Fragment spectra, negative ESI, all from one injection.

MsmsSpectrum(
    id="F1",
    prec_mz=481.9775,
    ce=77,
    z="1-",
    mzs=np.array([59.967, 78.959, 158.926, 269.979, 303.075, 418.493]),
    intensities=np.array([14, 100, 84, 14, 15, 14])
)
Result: [M-H]- of C9H16N3O14P3; best candidate, uncertain: Cytidine triphosphate, Nc1ccn(C2OC(COP(=O)(O)OP(=O)(O)OP(=O)(O)O)C(O)C2O)c(=O)n1. Much of the strong signal is not assigned to this ion. Eluted at 943 s.

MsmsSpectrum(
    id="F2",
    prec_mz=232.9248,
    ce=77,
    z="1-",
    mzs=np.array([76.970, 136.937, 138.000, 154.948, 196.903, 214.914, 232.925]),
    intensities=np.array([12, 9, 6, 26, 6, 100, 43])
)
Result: Reads as inorganic or metal-containing ion. (p = 0.80). Eluted at 944 s.

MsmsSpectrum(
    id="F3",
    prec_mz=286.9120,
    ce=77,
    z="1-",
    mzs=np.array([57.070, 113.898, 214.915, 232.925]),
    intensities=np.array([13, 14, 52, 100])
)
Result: Reads as inorganic or metal-containing ion. (p = 0.65). Eluted at 945 s.

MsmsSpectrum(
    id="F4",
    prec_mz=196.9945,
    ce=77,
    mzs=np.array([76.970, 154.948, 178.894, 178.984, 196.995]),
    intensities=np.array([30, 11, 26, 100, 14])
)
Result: Reads as inorganic or metal-containing ion. (p = 0.80). Eluted at 942 s.

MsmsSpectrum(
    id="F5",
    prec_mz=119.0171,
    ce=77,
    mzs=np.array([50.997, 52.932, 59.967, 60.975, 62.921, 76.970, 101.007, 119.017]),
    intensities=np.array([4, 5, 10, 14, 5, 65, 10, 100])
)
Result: Tentative composition C4H7O2S-. (p = 0.51). Eluted at 943 s.
Peaks:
- 60.975 CHOS- loss of C3H6O
- 76.970 CHO2S- loss of C3H6
- 101.007 C4H5OS- loss of H2O
- 119.017 C4H7O2S- (precursor)

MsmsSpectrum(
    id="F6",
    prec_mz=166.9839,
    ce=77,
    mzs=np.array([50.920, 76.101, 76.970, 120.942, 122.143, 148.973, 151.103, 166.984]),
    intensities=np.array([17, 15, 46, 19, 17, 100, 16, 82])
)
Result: Reads as inorganic or metal-containing ion. (p = 0.80). Eluted at 943 s.

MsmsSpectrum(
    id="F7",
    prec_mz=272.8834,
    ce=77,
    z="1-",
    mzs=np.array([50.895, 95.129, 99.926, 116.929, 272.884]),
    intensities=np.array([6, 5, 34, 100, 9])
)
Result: Reads as inorganic or metal-containing ion. (p = 0.65). Eluted at 942 s.

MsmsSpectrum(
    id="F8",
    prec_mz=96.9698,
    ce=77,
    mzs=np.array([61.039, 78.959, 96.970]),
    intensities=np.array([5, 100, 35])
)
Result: Tentative composition CH2ClO3-. This scan alone may not settle the call. (p = 0.90). Eluted at 942 s.
Peaks:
- 78.959 CClO2- loss of H2O
- 96.970 CH2ClO3- (precursor)
Chance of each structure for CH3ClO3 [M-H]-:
- chloromethanetriol, OC(O)(O)Cl: 0.22
- none of these: 0.78

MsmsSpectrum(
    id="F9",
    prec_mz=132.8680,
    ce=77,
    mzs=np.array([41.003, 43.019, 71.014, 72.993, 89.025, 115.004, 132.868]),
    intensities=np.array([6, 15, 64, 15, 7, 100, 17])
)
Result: No confident formula. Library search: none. The spectrum may be mixed. Eluted at 943 s.

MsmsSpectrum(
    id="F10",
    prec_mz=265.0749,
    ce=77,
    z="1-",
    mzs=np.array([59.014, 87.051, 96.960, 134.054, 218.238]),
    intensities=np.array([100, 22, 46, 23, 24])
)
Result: Tentative composition C10H17O6S-. This scan alone may not settle the call. (p = 0.87). Eluted at 944 s.
Peaks:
- 59.014 C2H3O2-
- 96.960 HO4S-

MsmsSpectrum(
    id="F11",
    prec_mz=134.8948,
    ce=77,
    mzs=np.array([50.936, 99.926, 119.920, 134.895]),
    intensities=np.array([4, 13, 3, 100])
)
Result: Reads as inorganic or metal-containing ion. This scan alone may not settle the call. (p = 0.78). Eluted at 945 s.

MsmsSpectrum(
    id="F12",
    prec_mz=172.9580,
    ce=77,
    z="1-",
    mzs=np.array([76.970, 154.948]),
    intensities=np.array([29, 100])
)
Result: Reads as inorganic or metal-containing ion. (p = 0.65). Eluted at 943 s.

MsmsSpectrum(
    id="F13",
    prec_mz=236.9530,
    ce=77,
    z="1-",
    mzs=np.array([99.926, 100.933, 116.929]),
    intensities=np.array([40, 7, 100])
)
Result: Reads as inorganic or metal-containing ion. This scan alone may not settle the call. (p = 0.78). Eluted at 944 s.

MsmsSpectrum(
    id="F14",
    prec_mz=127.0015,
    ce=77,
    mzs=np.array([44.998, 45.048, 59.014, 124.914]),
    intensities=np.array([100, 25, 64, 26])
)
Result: Likely salt cluster ion: C3H4O4Na-. (p = 0.96). Eluted at 942 s.

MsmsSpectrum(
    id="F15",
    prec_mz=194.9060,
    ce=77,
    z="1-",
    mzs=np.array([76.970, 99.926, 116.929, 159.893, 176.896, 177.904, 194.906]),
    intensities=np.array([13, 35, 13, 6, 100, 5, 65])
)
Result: Reads as inorganic or metal-containing ion. (p = 0.80). Eluted at 945 s.

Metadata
Species: Escherichia coli
Mass spectrometer: Thermo Orbitrap Exploris 240
Run details: time: 0 h; dose: 4x MIC; material: bacterial cell pellet; strain: clinical isolate
Data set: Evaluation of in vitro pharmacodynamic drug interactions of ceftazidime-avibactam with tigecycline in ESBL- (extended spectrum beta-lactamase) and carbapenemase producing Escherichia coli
